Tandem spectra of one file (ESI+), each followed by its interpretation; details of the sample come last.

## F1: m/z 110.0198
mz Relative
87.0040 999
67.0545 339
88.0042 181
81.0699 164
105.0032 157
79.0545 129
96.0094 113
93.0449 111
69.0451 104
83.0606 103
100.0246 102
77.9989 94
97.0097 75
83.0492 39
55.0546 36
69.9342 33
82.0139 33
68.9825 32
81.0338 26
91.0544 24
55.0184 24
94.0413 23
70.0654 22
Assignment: Reads as magnesium adduct ion (MgC2H4N3O+). This scan alone may not settle the call. (p = 0.89). Retention 284 s.

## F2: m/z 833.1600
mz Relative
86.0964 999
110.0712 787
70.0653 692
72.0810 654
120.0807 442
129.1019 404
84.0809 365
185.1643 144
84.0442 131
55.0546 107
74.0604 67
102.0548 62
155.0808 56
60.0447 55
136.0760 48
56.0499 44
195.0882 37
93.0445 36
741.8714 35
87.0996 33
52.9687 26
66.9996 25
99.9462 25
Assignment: Low-mass fragments fit 129.1019 C6H13N2O+, 120.0807 C8H10N+, 110.0712 C5H8N3+, 102.0548 C4H8NO2+, 86.0964 C5H12N+, 84.0809 C5H10N+, 84.0442 C4H6NO+, 74.0604 C3H8NO+, 72.0810 C4H10N+, 70.0653 C4H8N+, 60.0447 C2H6NO+, 55.0546 C4H7+. Often a marker: 120.0807 (phenylalanine immonium), 110.0712 (histidine immonium), 86.0964 (leucine or isoleucine immonium); isomers are possible. No formula scored well. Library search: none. Retention 284 s.

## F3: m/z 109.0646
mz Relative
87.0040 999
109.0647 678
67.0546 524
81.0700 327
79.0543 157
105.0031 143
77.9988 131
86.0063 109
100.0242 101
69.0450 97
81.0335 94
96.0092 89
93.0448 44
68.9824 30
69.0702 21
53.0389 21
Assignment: Composition C7H9O+; not identified further. This scan alone may not settle the call. Retention 285 s.

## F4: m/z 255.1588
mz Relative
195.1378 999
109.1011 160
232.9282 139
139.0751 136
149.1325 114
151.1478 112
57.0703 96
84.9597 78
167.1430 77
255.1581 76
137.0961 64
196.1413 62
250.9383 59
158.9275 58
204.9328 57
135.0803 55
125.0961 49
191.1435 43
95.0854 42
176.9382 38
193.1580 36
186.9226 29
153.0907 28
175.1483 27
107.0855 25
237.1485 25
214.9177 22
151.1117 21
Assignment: Likely formula C14H22O4 ([M+H]+, ion C14H23O4+). (p = 0.90). Retention 286 s.
Assigned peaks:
m/z 255.1581 C14H23O4+ precursor
m/z 195.1378 C12H19O2+
m/z 191.1435 C13H19O+
m/z 167.1430 C11H19O+
m/z 151.1478 C11H19+
m/z 149.1325 C11H17+
m/z 139.0751 C8H11O2+
m/z 137.0961 C9H13O+
m/z 135.0803 C9H11O+
m/z 125.0961 C8H13O+
m/z 109.1011 C8H13+
m/z 95.0854 C7H11+
m/z 57.0703 C4H9+

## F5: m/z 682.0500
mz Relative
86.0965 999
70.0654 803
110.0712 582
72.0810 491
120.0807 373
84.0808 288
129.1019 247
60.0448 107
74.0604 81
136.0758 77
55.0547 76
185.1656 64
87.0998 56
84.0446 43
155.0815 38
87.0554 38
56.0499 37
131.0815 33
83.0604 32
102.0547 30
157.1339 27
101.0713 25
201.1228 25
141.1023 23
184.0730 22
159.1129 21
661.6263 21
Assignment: Low-mass fragments fit 136.0758 C8H10NO+, 129.1019 C6H13N2O+, 120.0807 C8H10N+, 110.0712 C5H8N3+, 86.0965 C5H12N+, 84.0808 C5H10N+, 74.0604 C3H8NO+, 72.0810 C4H10N+, 70.0654 C4H8N+, 60.0448 C2H6NO+, 55.0547 C4H7+. Often a marker: 120.0807 (phenylalanine immonium), 110.0712 (histidine immonium), 84.0808 (lysine or pipecolate immonium); isomers are possible. No formula scored well. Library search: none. Retention 287 s.

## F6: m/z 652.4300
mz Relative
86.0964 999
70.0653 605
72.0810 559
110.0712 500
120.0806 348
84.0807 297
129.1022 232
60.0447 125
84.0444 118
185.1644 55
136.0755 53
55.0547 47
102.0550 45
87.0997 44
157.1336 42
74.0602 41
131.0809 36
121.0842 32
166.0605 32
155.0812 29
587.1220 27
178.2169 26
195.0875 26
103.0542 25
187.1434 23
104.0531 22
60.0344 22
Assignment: Low-mass fragments fit 136.0755 C8H10NO+, 129.1022 C6H13N2O+, 120.0806 C8H10N+, 110.0712 C5H8N3+, 86.0964 C5H12N+, 84.0807 C5H10N+, 84.0444 C4H6NO+, 72.0810 C4H10N+, 70.0653 C4H8N+, 60.0447 C2H6NO+. Often a marker: 120.0806 (phenylalanine immonium), 110.0712 (histidine immonium), 86.0964 (leucine or isoleucine immonium); isomers are possible. Candidate ion formulas, none certain: C38H58N3O6+ (score 0.09, explains 97%). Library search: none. Retention 287 s.

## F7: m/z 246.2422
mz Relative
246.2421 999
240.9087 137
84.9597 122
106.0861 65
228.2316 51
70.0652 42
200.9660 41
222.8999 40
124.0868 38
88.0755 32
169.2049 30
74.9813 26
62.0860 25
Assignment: Best ion formula, uncertain: C14H32NO2+. Retention 287 s.

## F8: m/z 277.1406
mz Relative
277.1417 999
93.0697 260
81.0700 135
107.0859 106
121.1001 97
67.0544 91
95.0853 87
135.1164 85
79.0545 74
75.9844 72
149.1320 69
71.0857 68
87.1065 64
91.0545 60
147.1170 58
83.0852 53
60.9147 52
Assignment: Likely formula C14H22O4 ([M+Na]+, ion C14H22NaO4+). (p = 0.85). Retention 288 s.
Assigned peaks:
m/z 277.1417 C14H22NaO4+ precursor
m/z 149.1320 C11H17+
m/z 147.1170 C11H15+
m/z 135.1164 C10H15+
m/z 121.1001 C9H13+
m/z 107.0859 C8H11+
m/z 95.0853 C7H11+
m/z 93.0697 C7H9+
m/z 91.0545 C7H7+
m/z 83.0852 C6H11+
m/z 81.0700 C6H9+
m/z 79.0545 C6H7+
m/z 71.0857 C5H11+
m/z 67.0544 C5H7+

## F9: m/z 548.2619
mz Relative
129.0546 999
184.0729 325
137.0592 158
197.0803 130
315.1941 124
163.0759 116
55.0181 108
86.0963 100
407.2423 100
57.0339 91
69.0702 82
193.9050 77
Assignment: Low-mass fragments fit 129.0546 C6H9O3+, 86.0963 C5H12N+, 69.0702 C5H9+, 57.0339 C3H5O+, 55.0181 C3H3O+. Candidate ion formulas, none certain: C25H43NO10P+ (score 0.31, explains 94%); C32H38NO7+ (score 0.09, explains 87%). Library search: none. Retention 288 s.

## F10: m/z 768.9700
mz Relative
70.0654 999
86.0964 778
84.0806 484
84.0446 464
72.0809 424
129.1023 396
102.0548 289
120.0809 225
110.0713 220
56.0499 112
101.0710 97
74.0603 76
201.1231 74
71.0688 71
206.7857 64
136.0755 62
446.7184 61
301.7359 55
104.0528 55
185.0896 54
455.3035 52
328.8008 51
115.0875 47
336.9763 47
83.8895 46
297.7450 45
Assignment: Low-mass fragments fit 136.0755 C8H10NO+, 129.1023 C6H13N2O+, 120.0809 C8H10N+, 110.0713 C5H8N3+, 102.0548 C4H8NO2+, 101.0710 C4H9N2O+, 86.0964 C5H12N+, 84.0806 C5H10N+, 84.0446 C4H6NO+, 74.0603 C3H8NO+, 72.0809 C4H10N+, 70.0654 C4H8N+, 56.0499 C3H6N+. Often a marker: 120.0809 (phenylalanine immonium), 110.0713 (histidine immonium), 86.0964 (leucine or isoleucine immonium); isomers are possible. No formula scored well. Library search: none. Retention 290 s.

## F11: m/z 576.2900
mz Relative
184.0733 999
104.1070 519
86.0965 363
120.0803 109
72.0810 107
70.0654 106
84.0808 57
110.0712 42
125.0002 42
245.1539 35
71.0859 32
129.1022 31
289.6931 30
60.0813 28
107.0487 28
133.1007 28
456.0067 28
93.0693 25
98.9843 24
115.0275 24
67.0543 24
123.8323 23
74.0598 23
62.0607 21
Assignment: Best ion formula, uncertain: C25H48NNaO10P+. This ion alone may not settle the call. (p = 0.59). Retention 291 s.
Assigned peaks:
m/z 120.0803 C8H10N+
m/z 104.1070 C5H14NO+
m/z 86.0965 C5H12N+
m/z 84.0808 C5H10N+
m/z 72.0810 C4H10N+
m/z 70.0654 C4H8N+

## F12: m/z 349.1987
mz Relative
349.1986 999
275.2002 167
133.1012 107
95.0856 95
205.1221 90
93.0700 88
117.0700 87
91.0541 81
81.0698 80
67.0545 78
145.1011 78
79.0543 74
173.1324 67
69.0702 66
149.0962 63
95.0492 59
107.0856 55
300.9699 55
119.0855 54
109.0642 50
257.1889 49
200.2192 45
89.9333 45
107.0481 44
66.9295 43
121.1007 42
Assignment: Composition C20H29O5+; not identified further. This scan alone may not settle the call. (p = 0.93). Retention 292 s.
Assigned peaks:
m/z 349.1986 C20H29O5+ precursor
m/z 275.2002 C18H27O2+
m/z 257.1889 C18H25O+
m/z 205.1221 C13H17O2+
m/z 173.1324 C13H17+
m/z 149.0962 C10H13O+
m/z 145.1011 C11H13+
m/z 133.1012 C10H13+
m/z 121.1007 C9H13+
m/z 119.0855 C9H11+
m/z 117.0700 C9H9+
m/z 109.0642 C7H9O+
m/z 107.0856 C8H11+
m/z 107.0481 C7H7O+
m/z 95.0856 C7H11+
m/z 95.0492 C6H7O+
m/z 93.0700 C7H9+
m/z 91.0541 C7H7+
m/z 81.0698 C6H9+
m/z 79.0543 C6H7+
m/z 69.0702 C5H9+
m/z 67.0545 C5H7+

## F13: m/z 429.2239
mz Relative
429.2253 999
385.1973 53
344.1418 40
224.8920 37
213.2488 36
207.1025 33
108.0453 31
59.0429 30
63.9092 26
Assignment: Best ion formula, uncertain: C23H34NaO6+. This scan alone may not settle the call. Retention 292 s.

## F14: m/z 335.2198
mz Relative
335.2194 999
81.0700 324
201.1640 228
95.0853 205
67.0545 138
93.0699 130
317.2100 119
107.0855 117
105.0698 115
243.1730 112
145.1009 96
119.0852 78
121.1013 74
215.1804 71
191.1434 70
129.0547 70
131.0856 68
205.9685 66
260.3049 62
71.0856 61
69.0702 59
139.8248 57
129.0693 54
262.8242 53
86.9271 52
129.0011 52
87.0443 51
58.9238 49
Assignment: Losses from the precursor: H2O to 317.2100. Candidate ion formulas, none certain: C20H31O4+ (score 0.85, explains 83%). Assuming C20H31O4+: peaks explained: 317.2100 C20H29O3+, 201.1640 C15H21+, 191.1434 C13H19O+, 145.1009 C11H13+, 131.0856 C10H11+, 129.0693 C10H9+, 129.0547 C6H9O3+, 121.1013 C9H13+, 119.0852 C9H11+, 107.0855 C8H11+, 105.0698 C8H9+, 95.0853 C7H11+, 93.0699 C7H9+, 87.0443 C4H7O2+, 81.0700 C6H9+, 71.0856 C5H11+, 69.0702 C5H9+, 67.0545 C5H7+. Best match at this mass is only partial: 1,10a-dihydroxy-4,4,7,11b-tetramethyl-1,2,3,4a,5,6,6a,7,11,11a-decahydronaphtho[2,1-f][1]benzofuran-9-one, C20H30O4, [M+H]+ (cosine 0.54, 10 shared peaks). Retention 292 s.

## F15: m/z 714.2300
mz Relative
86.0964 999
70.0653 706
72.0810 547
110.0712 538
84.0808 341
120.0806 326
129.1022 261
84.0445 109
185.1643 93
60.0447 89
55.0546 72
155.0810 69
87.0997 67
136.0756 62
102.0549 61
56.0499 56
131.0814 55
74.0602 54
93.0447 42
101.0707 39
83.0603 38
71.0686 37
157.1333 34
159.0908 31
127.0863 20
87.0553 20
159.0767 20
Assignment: Low-mass fragments fit 136.0756 C8H10NO+, 131.0814 C5H11N2O2+, 129.1022 C6H13N2O+, 120.0806 C8H10N+, 110.0712 C5H8N3+, 102.0549 C4H8NO2+, 86.0964 C5H12N+, 84.0808 C5H10N+, 84.0445 C4H6NO+, 74.0602 C3H8NO+, 72.0810 C4H10N+, 70.0653 C4H8N+, 60.0447 C2H6NO+, 56.0499 C3H6N+, 55.0546 C4H7+. Often a marker: 120.0806 (phenylalanine immonium), 110.0712 (histidine immonium), 86.0964 (leucine or isoleucine immonium); isomers are possible. Candidate ion formulas, none certain: C25H40N5O19+ (score 0.20, explains 97%). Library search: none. Retention 292 s.

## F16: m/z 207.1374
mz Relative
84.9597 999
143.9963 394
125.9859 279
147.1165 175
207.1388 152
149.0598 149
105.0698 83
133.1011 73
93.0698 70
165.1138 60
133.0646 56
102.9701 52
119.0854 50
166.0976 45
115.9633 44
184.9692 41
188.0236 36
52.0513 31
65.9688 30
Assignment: Composition C13H19O2+; not identified further. This scan alone may not settle the call. Some main peaks are unassigned, so the spectrum may be mixed. Retention 294 s.

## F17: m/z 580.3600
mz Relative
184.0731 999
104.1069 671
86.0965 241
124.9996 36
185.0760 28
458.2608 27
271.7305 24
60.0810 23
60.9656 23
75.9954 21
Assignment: Likely formula C28H54NO9P ([M+H]+, ion C28H55NO9P+). Class: Glycerophospholipids. (p = 0.90). Retention 295 s.
Assigned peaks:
m/z 184.0731 C5H15NO4P+
m/z 104.1069 C5H14NO+
m/z 86.0965 C5H12N+

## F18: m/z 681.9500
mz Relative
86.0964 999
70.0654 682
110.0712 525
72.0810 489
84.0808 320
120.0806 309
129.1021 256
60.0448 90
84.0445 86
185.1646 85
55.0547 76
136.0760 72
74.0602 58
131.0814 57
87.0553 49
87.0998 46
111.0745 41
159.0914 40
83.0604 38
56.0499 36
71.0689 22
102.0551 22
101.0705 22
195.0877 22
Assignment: Low-mass fragments fit 136.0760 C8H10NO+, 131.0814 C5H11N2O2+, 129.1021 C6H13N2O+, 120.0806 C8H10N+, 110.0712 C5H8N3+, 86.0964 C5H12N+, 84.0808 C5H10N+, 84.0445 C4H6NO+, 74.0602 C3H8NO+, 72.0810 C4H10N+, 70.0654 C4H8N+, 60.0448 C2H6NO+, 55.0547 C4H7+. Often a marker: 120.0806 (phenylalanine immonium), 110.0712 (histidine immonium), 86.0964 (leucine or isoleucine immonium); isomers are possible. No formula scored well. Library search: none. Retention 296 s.

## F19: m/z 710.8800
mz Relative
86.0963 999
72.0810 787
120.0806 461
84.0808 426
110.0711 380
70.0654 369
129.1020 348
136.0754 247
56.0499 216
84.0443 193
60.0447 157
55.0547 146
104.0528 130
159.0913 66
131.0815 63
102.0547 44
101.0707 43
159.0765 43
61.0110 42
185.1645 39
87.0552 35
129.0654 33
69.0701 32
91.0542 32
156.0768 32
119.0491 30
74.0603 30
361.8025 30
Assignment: Low-mass fragments fit 159.0913 C10H11N2+, 136.0754 C8H10NO+, 131.0815 C5H11N2O2+, 129.1020 C6H13N2O+, 120.0806 C8H10N+, 110.0711 C5H8N3+, 86.0963 C5H12N+, 84.0808 C5H10N+, 84.0443 C4H6NO+, 72.0810 C4H10N+, 70.0654 C4H8N+, 60.0447 C2H6NO+, 56.0499 C3H6N+, 55.0547 C4H7+. Often a marker: 136.0754 (tyrosine immonium), 120.0806 (phenylalanine immonium), 110.0711 (histidine immonium); isomers are possible. No formula scored well. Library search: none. Retention 297 s.

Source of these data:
Organism or sample type: Mus musculus
Acquired on: Q Exactive
Preparation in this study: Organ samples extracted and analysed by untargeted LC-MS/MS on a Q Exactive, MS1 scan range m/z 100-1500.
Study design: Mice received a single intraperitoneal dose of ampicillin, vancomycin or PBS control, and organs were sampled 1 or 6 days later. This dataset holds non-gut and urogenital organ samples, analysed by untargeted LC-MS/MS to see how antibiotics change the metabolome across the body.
Run details: material: trachea; sex: female
Dataset: ABX 3D Mouse Plates 22-28
Accession: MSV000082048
